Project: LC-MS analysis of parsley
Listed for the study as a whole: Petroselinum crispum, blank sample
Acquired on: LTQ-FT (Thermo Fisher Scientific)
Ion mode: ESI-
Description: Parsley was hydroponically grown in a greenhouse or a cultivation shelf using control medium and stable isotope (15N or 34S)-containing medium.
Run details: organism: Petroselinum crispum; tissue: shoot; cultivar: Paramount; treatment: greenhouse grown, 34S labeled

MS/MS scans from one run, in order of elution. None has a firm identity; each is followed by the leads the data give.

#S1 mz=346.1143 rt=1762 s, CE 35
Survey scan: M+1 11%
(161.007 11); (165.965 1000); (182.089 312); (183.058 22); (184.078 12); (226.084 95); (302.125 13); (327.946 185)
Ranked ion formulas (unconfirmed): C18H21ClN3S- (69% of fragment height). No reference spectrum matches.

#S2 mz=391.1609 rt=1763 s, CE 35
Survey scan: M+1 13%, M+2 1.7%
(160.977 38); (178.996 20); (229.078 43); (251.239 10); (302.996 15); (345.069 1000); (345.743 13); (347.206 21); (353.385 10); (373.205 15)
Best ion formula, uncertain: C17H27O10-. Another ion of the same compound would help confirm this. Much of the strong signal is not assigned to this ion.

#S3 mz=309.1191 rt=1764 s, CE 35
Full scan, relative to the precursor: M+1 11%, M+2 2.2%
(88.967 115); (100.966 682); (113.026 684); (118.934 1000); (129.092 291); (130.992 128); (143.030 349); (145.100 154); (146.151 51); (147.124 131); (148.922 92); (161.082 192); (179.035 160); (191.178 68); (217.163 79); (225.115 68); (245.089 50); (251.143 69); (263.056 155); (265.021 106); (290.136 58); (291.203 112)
No formula scored well. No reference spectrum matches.

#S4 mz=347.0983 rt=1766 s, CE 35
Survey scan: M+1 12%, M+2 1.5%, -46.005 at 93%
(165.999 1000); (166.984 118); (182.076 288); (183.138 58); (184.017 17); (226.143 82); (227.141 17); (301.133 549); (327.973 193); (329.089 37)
Best ion formula, uncertain: C14H19O10-. Another ion of the same compound would help confirm this. Much of the strong signal is not assigned to this ion.

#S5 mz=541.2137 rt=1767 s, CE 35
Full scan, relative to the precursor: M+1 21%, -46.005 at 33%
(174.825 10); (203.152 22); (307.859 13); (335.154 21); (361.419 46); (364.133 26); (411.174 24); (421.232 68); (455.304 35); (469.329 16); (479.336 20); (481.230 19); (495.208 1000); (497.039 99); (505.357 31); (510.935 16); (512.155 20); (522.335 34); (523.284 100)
Neutral losses: CH2O2 to 495.208. Ranked ion formulas (unconfirmed): C23H33N4O11- (42% of fragment height). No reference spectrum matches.

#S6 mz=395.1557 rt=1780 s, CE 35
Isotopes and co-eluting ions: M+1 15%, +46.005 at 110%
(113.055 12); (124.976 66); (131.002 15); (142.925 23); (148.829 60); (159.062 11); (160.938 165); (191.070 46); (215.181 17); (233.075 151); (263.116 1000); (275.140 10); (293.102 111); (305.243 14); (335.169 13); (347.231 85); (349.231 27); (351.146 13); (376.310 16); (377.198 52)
Best ion formula, uncertain: C16H27O11-. Another ion of the same compound would help confirm this.

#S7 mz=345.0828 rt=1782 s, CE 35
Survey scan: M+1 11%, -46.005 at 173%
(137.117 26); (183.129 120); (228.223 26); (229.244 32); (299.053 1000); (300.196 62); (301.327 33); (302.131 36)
Best ion formula, uncertain: C14H17O10-. Another ion of the same compound would help confirm this. Much of the strong signal is not assigned to this ion.

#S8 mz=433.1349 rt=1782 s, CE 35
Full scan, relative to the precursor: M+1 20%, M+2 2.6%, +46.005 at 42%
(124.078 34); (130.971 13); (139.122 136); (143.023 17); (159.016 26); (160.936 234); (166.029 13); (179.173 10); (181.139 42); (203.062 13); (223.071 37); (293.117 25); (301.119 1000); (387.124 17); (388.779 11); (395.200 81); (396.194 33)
Best ion formula, uncertain: C18H25O12-. This scan alone may not settle the call. Much of the strong signal is not assigned to this ion.

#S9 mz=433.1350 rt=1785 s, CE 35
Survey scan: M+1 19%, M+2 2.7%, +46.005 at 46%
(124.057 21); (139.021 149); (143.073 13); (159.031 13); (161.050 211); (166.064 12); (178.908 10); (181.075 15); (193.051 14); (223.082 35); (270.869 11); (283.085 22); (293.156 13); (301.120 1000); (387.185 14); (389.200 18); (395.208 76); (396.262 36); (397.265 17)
Best ion formula, uncertain: C18H25O12-. This scan alone may not settle the call. Much of the strong signal is not assigned to this ion.

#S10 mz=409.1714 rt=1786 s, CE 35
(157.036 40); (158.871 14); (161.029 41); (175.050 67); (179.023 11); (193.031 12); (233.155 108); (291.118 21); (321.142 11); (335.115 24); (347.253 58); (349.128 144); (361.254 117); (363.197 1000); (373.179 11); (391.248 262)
Best ion formula, uncertain: C17H29O11-. This scan alone may not settle the call. Much of the strong signal is not assigned to this ion. The spectrum may be mixed.

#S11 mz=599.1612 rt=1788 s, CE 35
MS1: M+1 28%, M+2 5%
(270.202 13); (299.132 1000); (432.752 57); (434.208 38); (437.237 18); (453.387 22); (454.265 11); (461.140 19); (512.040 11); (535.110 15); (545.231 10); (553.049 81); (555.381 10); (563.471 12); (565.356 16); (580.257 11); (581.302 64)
Best ion formula, uncertain: C26H31O16-. This scan alone may not settle the call.

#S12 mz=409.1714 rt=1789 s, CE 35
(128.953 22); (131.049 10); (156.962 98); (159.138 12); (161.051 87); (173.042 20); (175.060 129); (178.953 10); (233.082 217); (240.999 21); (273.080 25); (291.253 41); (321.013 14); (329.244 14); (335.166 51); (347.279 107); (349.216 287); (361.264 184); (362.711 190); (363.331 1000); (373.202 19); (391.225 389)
Best ion formula, uncertain: C17H29O11-. This scan alone may not settle the call. Much of the strong signal is not assigned to this ion. The spectrum may be mixed.

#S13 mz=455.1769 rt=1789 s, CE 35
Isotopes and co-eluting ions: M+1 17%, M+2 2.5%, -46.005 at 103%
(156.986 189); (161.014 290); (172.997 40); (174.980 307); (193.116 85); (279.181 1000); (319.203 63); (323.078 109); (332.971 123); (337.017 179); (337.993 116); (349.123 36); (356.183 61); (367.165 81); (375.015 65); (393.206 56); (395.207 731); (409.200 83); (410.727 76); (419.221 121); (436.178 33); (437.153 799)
Best ion formula, uncertain: C18H31O13-. This scan alone may not settle the call. Much of the strong signal is not assigned to this ion.

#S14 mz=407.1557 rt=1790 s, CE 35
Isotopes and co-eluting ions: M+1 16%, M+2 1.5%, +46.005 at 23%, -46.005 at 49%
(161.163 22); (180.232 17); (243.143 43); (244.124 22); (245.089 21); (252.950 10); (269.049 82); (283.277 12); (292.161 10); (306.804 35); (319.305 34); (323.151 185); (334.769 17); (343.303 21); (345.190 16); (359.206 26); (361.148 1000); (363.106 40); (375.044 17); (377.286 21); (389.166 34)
Best ion formula, uncertain: C17H27O11-. This scan alone may not settle the call.

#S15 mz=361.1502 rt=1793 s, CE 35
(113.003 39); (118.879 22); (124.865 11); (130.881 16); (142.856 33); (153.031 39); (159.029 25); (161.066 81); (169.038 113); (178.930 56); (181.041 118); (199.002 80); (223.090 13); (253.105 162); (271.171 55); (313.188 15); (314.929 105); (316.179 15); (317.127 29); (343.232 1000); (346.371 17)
Best ion formula, uncertain: C16H25O9-. Another ion of the same compound would help confirm this. Much of the strong signal is not assigned to this ion. The spectrum may be mixed.

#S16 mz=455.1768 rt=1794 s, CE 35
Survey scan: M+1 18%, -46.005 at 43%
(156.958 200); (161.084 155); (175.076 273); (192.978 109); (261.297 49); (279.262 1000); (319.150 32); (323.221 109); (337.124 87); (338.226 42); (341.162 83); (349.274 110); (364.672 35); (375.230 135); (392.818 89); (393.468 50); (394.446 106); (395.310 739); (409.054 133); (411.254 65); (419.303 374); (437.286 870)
Best ion formula, uncertain: C18H31O13-. This scan alone may not settle the call. Much of the strong signal is not assigned to this ion.

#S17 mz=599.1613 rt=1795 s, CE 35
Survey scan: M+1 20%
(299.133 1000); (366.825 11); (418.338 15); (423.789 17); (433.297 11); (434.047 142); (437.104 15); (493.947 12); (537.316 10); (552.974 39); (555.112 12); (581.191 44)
Best ion formula, uncertain: C26H31O16-. This scan alone may not settle the call.

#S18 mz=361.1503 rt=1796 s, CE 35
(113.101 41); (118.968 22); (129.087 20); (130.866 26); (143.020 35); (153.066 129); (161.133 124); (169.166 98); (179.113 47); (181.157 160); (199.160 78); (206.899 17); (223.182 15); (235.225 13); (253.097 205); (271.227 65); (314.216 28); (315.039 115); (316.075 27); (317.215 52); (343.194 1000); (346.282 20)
Best ion formula, uncertain: C16H25O9-. Another ion of the same compound would help confirm this. Much of the strong signal is not assigned to this ion. The spectrum may be mixed.

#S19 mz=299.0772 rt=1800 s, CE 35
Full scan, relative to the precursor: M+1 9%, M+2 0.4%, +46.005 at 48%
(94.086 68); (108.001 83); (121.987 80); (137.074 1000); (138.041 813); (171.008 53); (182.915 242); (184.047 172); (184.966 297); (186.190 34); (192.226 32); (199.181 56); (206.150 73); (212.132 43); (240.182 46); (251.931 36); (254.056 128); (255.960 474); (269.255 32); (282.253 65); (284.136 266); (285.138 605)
Best ion formula, uncertain: C13H15O8-. This scan alone may not settle the call. Much of the strong signal is not assigned to this ion.

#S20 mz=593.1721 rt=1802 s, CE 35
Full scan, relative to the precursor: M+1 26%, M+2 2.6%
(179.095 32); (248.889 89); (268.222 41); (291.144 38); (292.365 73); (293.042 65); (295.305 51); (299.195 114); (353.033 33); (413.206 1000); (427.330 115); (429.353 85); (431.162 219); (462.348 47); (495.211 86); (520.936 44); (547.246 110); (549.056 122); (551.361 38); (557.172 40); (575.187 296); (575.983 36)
Ranked ion formulas (unconfirmed): C32H28F3N2O4S- (43% of fragment height). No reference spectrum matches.

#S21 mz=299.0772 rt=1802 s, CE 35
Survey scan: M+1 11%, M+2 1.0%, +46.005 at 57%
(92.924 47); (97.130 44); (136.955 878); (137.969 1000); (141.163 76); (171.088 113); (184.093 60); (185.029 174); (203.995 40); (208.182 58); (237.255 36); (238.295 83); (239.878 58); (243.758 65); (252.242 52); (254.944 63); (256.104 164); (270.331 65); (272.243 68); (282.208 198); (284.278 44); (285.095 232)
Best ion formula, uncertain: C13H15O8-. This scan alone may not settle the call. Much of the strong signal is not assigned to this ion.

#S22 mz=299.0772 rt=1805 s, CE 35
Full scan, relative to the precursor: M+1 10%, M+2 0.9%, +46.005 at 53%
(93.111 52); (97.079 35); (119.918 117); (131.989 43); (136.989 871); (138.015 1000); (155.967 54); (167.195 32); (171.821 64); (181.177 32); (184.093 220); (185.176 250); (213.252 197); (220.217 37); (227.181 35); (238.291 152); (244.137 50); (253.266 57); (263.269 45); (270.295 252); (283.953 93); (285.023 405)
Best ion formula, uncertain: C13H15O8-. This scan alone may not settle the call. Much of the strong signal is not assigned to this ion.
